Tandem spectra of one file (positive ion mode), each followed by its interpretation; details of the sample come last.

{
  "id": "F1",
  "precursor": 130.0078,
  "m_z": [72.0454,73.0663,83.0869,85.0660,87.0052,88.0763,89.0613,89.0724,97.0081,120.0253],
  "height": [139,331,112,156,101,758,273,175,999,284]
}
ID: No formula scored well. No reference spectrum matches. Retention time: 0.7 min.

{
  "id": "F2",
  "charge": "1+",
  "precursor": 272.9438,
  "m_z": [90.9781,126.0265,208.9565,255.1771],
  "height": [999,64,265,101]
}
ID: Likely inorganic or metal-containing ion. A better scan would help confirm this. (p = 0.78). Retention time: 0.8 min.

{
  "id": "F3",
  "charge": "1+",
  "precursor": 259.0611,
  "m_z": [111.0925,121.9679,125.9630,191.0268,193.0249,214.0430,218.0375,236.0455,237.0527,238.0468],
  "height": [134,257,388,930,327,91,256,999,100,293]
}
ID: Small ions: 111.0925 C6H11N2+. No formula scored well. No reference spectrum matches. Retention time: 1.1 min.

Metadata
Source given for the study: Law enforcement seizures, Powder
Material: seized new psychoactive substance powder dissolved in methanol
Extract: methanol
Project: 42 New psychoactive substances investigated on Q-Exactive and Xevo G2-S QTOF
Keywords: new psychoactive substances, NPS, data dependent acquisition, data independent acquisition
